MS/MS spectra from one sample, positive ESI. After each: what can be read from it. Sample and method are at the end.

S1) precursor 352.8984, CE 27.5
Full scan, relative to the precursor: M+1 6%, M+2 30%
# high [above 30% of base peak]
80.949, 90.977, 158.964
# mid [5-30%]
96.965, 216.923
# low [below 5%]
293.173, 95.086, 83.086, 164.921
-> Likely inorganic or metal-containing ion. Estimated probability 0.80. RT = 13.4 min

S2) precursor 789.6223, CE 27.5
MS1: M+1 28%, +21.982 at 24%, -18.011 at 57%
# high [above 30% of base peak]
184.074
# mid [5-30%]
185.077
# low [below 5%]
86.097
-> [M+H]+ of PC 36:1, C44H86NO8P. What was isolated is the M+1 isotope of that ion. Estimated probability 0.92. RT = 14.2 min

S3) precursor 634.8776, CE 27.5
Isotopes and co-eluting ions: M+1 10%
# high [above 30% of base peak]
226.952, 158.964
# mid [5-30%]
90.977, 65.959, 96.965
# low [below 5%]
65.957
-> Likely inorganic or metal-containing ion. Estimated probability 0.80. RT = 15.4 min

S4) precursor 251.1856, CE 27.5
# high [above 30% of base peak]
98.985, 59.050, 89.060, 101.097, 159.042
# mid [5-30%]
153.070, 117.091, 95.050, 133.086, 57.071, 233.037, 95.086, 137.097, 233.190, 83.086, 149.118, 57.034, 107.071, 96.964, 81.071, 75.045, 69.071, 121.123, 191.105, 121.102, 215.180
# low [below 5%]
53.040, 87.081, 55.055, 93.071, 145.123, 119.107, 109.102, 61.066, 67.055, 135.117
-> Ion C12H27O5+, likely [M+H]+ of C12H26O5; structure open. Estimated probability 0.96. The spectrum may be mixed. RT = 17.2 min.
Assigned peaks: m/z 53.040 C4H5+ | m/z 55.055 C4H7+ | m/z 57.034 C3H5O+ | m/z 57.071 C4H9+ | m/z 59.050 C3H7O+ | m/z 61.066 C3H9O+ | m/z 67.055 C5H7+ | m/z 69.071 C5H9+ | m/z 75.045 C3H7O2+ | m/z 81.071 C6H9+ | m/z 83.086 C6H11+ | m/z 87.081 C5H11O+ | m/z 89.060 C4H9O2+ | m/z 93.071 C7H9+ | m/z 95.050 C6H7O+ | m/z 95.086 C7H11+ | m/z 101.097 C6H13O+ | m/z 107.071 C4H11O3+ | m/z 109.102 C8H13+ | m/z 117.091 C6H13O2+ | m/z 119.107 C6H15O2+ | m/z 121.102 C9H13+ | m/z 133.086 C6H13O3+ | m/z 135.117 C10H15+ | m/z 137.097 C9H13O+ | m/z 145.123 C8H17O2+ | m/z 149.118 C7H17O3+

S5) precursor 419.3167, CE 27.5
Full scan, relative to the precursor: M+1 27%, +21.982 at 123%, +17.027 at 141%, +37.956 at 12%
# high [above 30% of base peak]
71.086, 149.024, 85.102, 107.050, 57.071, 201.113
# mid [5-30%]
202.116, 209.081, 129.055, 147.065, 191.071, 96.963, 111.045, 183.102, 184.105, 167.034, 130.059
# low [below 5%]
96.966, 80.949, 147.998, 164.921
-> By mass alone: 147.065 C6H11O4+, 129.055 C6H9O3+, 111.045 C6H7O2+, 107.050 C7H7O+, 85.102 C6H13+. RT = 22.0 min

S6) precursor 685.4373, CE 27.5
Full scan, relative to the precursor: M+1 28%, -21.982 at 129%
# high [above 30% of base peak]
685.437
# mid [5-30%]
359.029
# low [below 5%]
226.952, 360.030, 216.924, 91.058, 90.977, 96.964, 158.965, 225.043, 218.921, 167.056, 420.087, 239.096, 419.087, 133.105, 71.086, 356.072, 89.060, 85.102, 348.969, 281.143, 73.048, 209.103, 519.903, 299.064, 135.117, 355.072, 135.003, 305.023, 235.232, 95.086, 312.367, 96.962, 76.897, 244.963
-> By mass alone: 135.117 C10H15+, 95.086 C7H11+, 89.060 C4H9O2+, 85.102 C6H13+, 71.086 C5H11+. Often a marker: 89.060 (polyethylene glycol unit); isomers are possible. RT = 32.4 min

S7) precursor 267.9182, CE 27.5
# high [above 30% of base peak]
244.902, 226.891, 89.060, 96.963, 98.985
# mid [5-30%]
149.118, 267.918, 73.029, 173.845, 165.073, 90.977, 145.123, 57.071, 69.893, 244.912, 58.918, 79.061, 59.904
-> No confident match or formula. The spectrum may be mixed. RT = 34.6 min

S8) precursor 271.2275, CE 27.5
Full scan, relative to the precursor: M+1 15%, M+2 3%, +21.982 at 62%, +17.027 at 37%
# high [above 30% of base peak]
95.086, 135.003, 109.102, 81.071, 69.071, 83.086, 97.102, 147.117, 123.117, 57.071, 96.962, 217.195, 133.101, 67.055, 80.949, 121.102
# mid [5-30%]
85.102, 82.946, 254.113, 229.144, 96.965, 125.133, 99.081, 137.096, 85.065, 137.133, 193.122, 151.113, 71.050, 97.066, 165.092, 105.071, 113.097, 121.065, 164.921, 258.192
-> Best ion formula, uncertain: C16H31O3+. Estimated probability 0.85. RT = 34.9 min.
Assigned peaks: m/z 57.071 C4H9+ | m/z 67.055 C5H7+ | m/z 69.071 C5H9+ | m/z 71.050 C4H7O+ | m/z 81.071 C6H9+ | m/z 83.086 C6H11+ | m/z 85.065 C5H9O+ | m/z 85.102 C6H13+ | m/z 95.086 C7H11+ | m/z 97.066 C6H9O+ | m/z 97.102 C7H13+ | m/z 99.081 C6H11O+ | m/z 105.071 C8H9+ | m/z 109.102 C8H13+ | m/z 113.097 C7H13O+ | m/z 121.065 C8H9O+ | m/z 121.102 C9H13+ | m/z 123.117 C9H15+ | m/z 125.133 C9H17+ | m/z 133.101 C10H13+ | m/z 137.096 C9H13O+ | m/z 137.133 C10H17+ | m/z 147.117 C11H15+ | m/z 217.195 C16H25+ (3 H2O lost)

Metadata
Species: Homo sapiens
MS platform: Thermo Q Exactive Orbitrap
Extract: acetonitrile phase (polar lipids)
Clinical group: healthy
Material: adipose tissue
Sample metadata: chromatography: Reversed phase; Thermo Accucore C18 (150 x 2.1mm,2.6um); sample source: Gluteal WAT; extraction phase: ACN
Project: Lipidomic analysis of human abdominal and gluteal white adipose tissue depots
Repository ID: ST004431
